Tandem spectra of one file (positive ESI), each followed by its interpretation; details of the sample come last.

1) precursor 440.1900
285.1125:54 299.1276:50[C18H19O4+] 313.1069:53[C18H17O5+] 327.1228:60[C19H19O5+] 345.1336:99[C19H21O6+ (loss of C2H9NO3)] 345.1707:53[C20H25O5+ (loss of CH5NO4)] 363.1446:63[C19H23O7+ (loss of C2H7NO2)] 373.1262:74 377.1602:58[C20H25O7+ (loss of CH5NO2)] 391.1354:96 405.1485:100 405.1931:57 408.1665:77[C20H26NO8+ (loss of CH4O)] 423.1602:88
-> Composition C21H30NO9+; not identified further. Observed at 6.5 min.

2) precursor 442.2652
115.0755:54[C6H11O2+] 117.0547:100[C5H9O3+] 127.0755:12[C7H11O2+] 141.0911:11[C8H13O2+] 161.0811:11[C7H13O4+] 269.1175:6 287.1282:6 315.1227:7 329.1384:8 333.1337:7 347.1498:9 375.1449:10 393.1557:9 407.1722:10
-> Ion C19H40NO10+, likely [M+NH4]+ of C19H36O10; structure open. Likely class: Carboxylic acids and derivatives. Observed at 6.6 min.

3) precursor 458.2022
257.1175:47 271.0966:56 285.1122:61 303.1223:69 313.1070:53[C18H17O5+] 317.1389:59[C18H21O5+] 331.1175:80[C18H19O6+] 345.1335:63[C19H21O6+] 349.1283:54[C18H21O7+] 363.1444:92[C19H23O7+ (loss of C2H9NO3)] 381.1540:47[C19H25O8+ (loss of C2H7NO2)] 391.1354:93 409.1484:100 423.1632:71
-> Ion C21H32NO10+, likely [M+NH4]+ of C21H28O10; structure open. Observed at 6.6 min.

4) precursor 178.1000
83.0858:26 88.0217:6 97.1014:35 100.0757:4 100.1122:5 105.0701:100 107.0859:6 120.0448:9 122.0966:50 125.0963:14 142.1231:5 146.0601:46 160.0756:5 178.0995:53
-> Tentative composition C8H17ClNO+. A better scan would help confirm this. Some main peaks are unassigned, so the spectrum may be mixed. Observed at 6.6 min.

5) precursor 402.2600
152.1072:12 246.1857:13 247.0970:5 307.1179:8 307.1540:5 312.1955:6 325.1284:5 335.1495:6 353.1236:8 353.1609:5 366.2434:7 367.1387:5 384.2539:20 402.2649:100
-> Small ions: 152.1072 C9H14NO+. Observed at 6.6 min.

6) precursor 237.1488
105.0699:13[C8H9+] 119.0857:15[C9H11+] 121.0647:11[C8H9O+] 133.1012:22[C10H13+] 147.1171:15[C11H15+ (loss of C3H6O3)] 149.0964:11[C10H13O+ (loss of C4H8O2)] 159.1170:27[C12H15+ (loss of C2H6O3)] 163.0756:14[C10H11O2+ (loss of C4H10O)] 177.0548:35 177.0909:25[C11H13O2+ (loss of C3H8O)] 181.0857:11[C10H13O3+ (loss of C4H8)] 205.0859:14 219.1383:14[C14H19O2+ (loss of H2O)] 237.1480:100[C14H21O3+ precursor]
-> Composition C14H21O3+; not identified further. Observed at 6.6 min.

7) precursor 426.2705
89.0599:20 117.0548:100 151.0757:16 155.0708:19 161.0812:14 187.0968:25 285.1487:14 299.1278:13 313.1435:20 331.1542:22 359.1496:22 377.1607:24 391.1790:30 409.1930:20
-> Tentative composition C19H40NO9+. Another ion of the same compound would help confirm this. Some main peaks are unassigned, so the spectrum may be mixed. Observed at 6.7 min.

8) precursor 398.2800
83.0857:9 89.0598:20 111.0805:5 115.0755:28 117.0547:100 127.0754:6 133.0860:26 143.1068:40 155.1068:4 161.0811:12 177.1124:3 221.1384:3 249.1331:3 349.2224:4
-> Small ions: 161.0811 C7H13O4+, 143.1068 C8H15O2+, 133.0860 C6H13O3+, 127.0754 C7H11O2+, 117.0547 C5H9O3+, 115.0755 C6H11O2+, 89.0598 C4H9O2+, 83.0857 C6H11+. Commonly read as 133.0860 (polyethylene glycol unit), 89.0598 (polyethylene glycol unit), though other structures fit. Observed at 6.7 min.

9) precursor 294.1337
87.0442:14[C4H7O2+ (piece *CCC(=O)OC)] 115.0391:100[C5H7O3+ (piece *C(=O)CCC(=O)OC)] 120.0809:66[C8H10N+ phenylalanine immonium] 121.0649:8[C8H9O+] 131.0494:4[C9H7O+] 140.0378:5 163.0756:4 180.1021:12[C10H14NO2+ (piece *NC(Cc1ccccc1)C(=O)OC)] 184.0760:3 202.0864:45[C12H12NO2+ (loss of C3H8O3)] 230.0814:10[C13H12NO3+ (loss of C2H8O2)] 234.1127:22[C13H16NO3+ (loss of C2H4O2)] 262.1075:16[C14H16NO4+ (loss of CH4O)] 294.1345:3[C15H20NO5+ precursor]
-> Likely COC(=O)CCC(=O)NC(Cc1ccccc1)C(=O)OC (C15H19NO5, [M+H]+). Likely class: Carboxylic acids and derivatives. Observed at 6.7 min.
Possible structures for C15H19NO5 [M+H]+ (probability): COC(=O)CCC(=O)NC(Cc1ccccc1)C(=O)OC: 74% | something else: 26%

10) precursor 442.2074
83.0858:56[C6H11+] 89.0599:83[C4H9O2+] 143.1069:83[C8H15O2+] 155.1069:52[C9H15O2+] 269.1176:50 287.1283:61 315.1229:74[C18H19O5+] 329.1389:62[C19H21O5+] 333.1335:54[C18H21O6+] 347.1496:90[C19H23O6+ (loss of C2H9NO3)] 375.1444:92[C20H23O7+ (loss of CH9NO2)] 393.1566:100 407.1703:90[C21H27O8+ (loss of H2O + NH3)] 425.1839:55
-> Ion C21H32NO9+, likely [M+NH4]+ of C21H28O9; structure open. Observed at 6.7 min.

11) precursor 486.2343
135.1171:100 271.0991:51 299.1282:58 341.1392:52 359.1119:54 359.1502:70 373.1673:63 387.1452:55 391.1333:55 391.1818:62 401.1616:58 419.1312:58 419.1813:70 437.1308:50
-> Ion C23H36NO10+, likely [M+NH4]+ of C23H32O10; structure open. Some main peaks are unassigned, so the spectrum may be mixed. Observed at 6.8 min.

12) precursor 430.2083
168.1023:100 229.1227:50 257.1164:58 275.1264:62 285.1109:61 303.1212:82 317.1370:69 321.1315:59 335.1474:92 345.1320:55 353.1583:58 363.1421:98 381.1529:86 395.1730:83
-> Composition C20H32NO9+; not identified further. A better scan would help confirm this. Observed at 6.8 min.

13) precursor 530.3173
115.0755:57[C6H11O2+] 117.0548:100[C5H9O3+] 127.0755:14[C7H11O2+] 141.0911:11[C8H13O2+] 161.0813:11[C7H13O4+] 297.1127:9 315.1220:10 371.1091:10 375.1442:10 403.1356:10 435.1659:13 463.1548:15 481.1747:9 495.1883:10
-> Ion C23H48NO12+, likely [M+NH4]+ of C23H44O12; structure open. Likely class: Carboxylic acids and derivatives. A better scan would help confirm this. Observed at 6.8 min.
Possible structures (probability): C=COCCOCCOCCOCCOCCOCCOCCOCCOCCOCC(=O)OC as [M+NH4]+: 35% | COC(=O)COCCOCCOCCOCCOCCOCCOCCOCCOCCOCCN as [M+H]+: 3% | COC(=O)COCCOCCOCCOCCOCCOCCOCCOCC(=O)OC(C)(C)C as [M+NH4]+: 3% | something else: 59%

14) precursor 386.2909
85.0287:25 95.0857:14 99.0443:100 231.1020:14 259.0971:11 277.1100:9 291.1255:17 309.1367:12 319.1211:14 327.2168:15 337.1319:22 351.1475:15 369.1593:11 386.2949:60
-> Tentative formulas, best first: C21H40NO5+ (score 0.17, explains 37%). Neutral losses: C3H9N to 327.2168. Small ions: 99.0443 C5H7O2+, 95.0857 C7H11+, 85.0287 C4H5O2+. Observed at 6.8 min.

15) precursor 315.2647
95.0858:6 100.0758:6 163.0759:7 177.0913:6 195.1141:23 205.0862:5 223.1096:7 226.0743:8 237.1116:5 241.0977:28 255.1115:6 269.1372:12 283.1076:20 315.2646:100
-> Small ions: 100.0758 C5H10NO+, 95.0858 C7H11+. Observed at 6.9 min.

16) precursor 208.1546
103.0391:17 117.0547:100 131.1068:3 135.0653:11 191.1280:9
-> Ion C9H22NO4+, likely [M+NH4]+ of C9H18O4; structure open. Some main peaks are unassigned, so the spectrum may be mixed. Observed at 6.9 min.

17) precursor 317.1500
119.0858:3 138.0916:3 148.0396:3 212.1074:7[C14H14NO+] 214.1247:3 225.1031:13[C14H13N2O+ (loss of C3H8O3)] 228.0882:4 229.1346:16[C14H17N2O+ (loss of C3H4O3)] 240.1025:6[C15H14NO2+ (loss of C2H7NO2)] 242.1038:3 243.1136:22[C14H15N2O2+ (loss of C3H6O2)] 257.1289:100[C15H17N2O2+ (loss of C2H4O2)] 285.1236:99[C16H17N2O3+ (loss of CH4O)] 317.1471:10[C17H21N2O4+ precursor]
-> Ion C17H21N2O4+, likely [M+H]+ of C17H20N2O4; structure open. Observed at 6.9 min.

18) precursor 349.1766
157.1013:3 183.1171:4[C14H15+] 211.1127:3 229.1345:4[C14H17N2O+] 240.1017:4[C15H14NO2+] 243.1136:15[C14H15N2O2+] 243.1391:5[C16H19O2+] 257.1291:65[C15H17N2O2+ (loss of C3H8O3)] 271.1335:6[C17H19O3+ (loss of CH6N2O2)] 285.1235:100[C16H17N2O3+ (loss of C2H8O2)] 285.1474:4 289.1446:3 317.1496:40[C17H21N2O4+ (loss of CH4O)] 331.1536:5
-> Ion C18H25N2O5+, likely [M+H]+ of C18H24N2O5; structure open. Observed at 7.0 min.

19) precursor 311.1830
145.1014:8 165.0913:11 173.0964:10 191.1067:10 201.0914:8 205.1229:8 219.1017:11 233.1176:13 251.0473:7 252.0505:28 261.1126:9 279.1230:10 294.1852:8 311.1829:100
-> Composition C15H28NaO5+; not identified further. Another ion of the same compound would help confirm this. Observed at 7.0 min.

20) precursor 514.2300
83.0493:16[C5H7O+] 115.0756:16[C6H11O2+] 117.0548:100[C5H9O3+] 155.0710:30[C8H11O3+] 187.0968:62[C9H15O4+] 341.1391:20 369.1342:17[C21H21O6+] 387.1456:19 401.1615:17 405.1570:16 447.1652:27[C23H27O9+ (loss of CH9NO2)] 447.3479:19 465.1811:21 479.1935:19
-> Ion C24H36NO11+, likely [M+NH4]+ of C24H32O11; structure open. A better scan would help confirm this. Observed at 7.0 min.

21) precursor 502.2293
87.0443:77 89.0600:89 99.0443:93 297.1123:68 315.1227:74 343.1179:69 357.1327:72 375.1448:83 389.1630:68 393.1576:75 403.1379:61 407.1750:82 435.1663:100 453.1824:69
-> Ion C23H36NO11+, likely [M+NH4]+ of C23H32O11; structure open. Observed at 7.0 min.

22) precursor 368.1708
117.0548:43[C5H9O3+] 129.0911:11[C7H13O2+] 141.0912:28[C8H13O2+] 262.1077:100[C14H16NO4+] 276.1243:7[C15H18NO4+ (loss of C3H8O3)] 287.1639:18 294.1337:27[C15H20NO5+ (loss of C3H6O2)] 304.1182:10[C16H18NO5+ (loss of C2H8O2)] 332.1862:40 333.1694:20 336.1450:13[C17H22NO6+ (loss of CH4O)] 351.1437:7[C18H23O7+ (loss of NH3)] 351.1814:9 368.1684:17[C18H26NO7+ precursor]
-> Tentative composition C18H26NO7+. Observed at 7.0 min.

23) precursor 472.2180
257.1179:57[C16H17O3+] 285.1122:66 299.1273:63 303.1222:52 317.1383:57 327.1228:59[C19H19O5+] 345.1337:87[C19H21O6+] 359.1492:68[C20H23O6+] 363.1446:53[C19H23O7+] 373.1268:57 377.1600:89[C20H25O7+ (loss of C2H9NO3)] 405.1534:97 423.1675:100 437.1823:69[C22H29O9+ (loss of H2O + NH3)]
-> Composition C22H34NO10+; not identified further. Observed at 7.1 min.

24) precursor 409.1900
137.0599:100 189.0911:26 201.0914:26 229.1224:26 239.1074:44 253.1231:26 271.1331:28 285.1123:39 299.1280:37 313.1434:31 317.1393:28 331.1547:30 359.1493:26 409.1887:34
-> Reads as calcium adduct ion (CaC18H31N3O5+). Observed at 7.1 min.

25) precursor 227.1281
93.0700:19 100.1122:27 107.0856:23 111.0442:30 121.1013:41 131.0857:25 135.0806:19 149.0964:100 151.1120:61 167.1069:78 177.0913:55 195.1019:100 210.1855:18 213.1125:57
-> Neutral losses: CH4O to 195.1019, C2H4O2 to 167.1069. Small ions: 167.1069 C10H15O2+, 151.1120 C10H15O+, 149.0964 C10H13O+, 135.0806 C9H11O+, 121.1013 C9H13+, 111.0442 C6H7O2+, 107.0856 C8H11+, 93.0700 C7H9+. Observed at 7.1 min.

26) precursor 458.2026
243.1024:45[C15H15O3+] 261.1125:45[C15H17O4+] 271.0968:46 285.1122:48 303.1228:80 317.1391:52[C18H21O5+] 331.1177:71[C18H19O6+] 345.1334:55[C19H21O6+] 349.1290:72[C18H21O7+] 363.1442:90[C19H23O7+ (loss of C2H9NO3)] 381.1555:49[C19H25O8+ (loss of C2H7NO2)] 391.1387:89[C20H23O8+ (loss of CH9NO2)] 409.1458:100 423.1590:57
-> Ion C21H32NO10+, likely [M+NH4]+ of C21H28O10; structure open. Observed at 7.1 min.

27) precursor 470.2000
269.1178:54[C17H17O3+] 283.1331:46[C18H19O3+] 287.1281:59[C17H19O4+] 315.1228:64[C18H19O5+] 329.1388:60[C19H21O5+] 343.1180:66[C19H19O6+] 347.1493:56[C19H23O6+] 357.1705:46 361.1279:47[C19H21O7+] 375.1439:100[C20H23O7+ (loss of H10NNaO3)] 403.1332:76 421.1423:92 435.1558:69 447.3472:48
-> Tentative composition C20H33NNaO10+. Another ion of the same compound would help confirm this. Observed at 7.1 min.

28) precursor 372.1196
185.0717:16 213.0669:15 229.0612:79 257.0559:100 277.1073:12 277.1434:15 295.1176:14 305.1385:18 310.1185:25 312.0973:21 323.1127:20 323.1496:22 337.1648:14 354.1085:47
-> Tentative formulas, best first: C18H18N3O6+ (score 0.86, explains 53%). If right, neutral C18H17N3O6, [M+H]+. Assuming C18H18N3O6+: main product ions: 354.1085 C18H16N3O5+, 310.1185 C17H16N3O3+, 277.1073 C15H17O5+, 257.0559 C13H9N2O4+, 229.0612 C12H9N2O3+, 213.0669 C12H9N2O2+, 185.0717 C11H9N2O+. Neutral losses: H2O to 354.1085, C2H4O2 to 312.0973. Observed at 7.1 min.

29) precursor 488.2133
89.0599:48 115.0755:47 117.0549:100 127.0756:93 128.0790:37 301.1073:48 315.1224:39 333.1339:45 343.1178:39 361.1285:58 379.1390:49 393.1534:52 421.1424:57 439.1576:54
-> Ion C22H34NO11+, likely [M+NH4]+ of C22H30O11; structure open. Observed at 7.1 min.

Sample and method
Source given for the study: environmental samples
Instrument: Q Exactive
Preparation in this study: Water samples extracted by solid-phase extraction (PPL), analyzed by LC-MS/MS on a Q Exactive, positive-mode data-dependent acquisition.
This injection: material: reef seawater dissolved organic matter (PPL extract); setting: coral reef, Moorea; extract: solid-phase extraction (PPL)
Data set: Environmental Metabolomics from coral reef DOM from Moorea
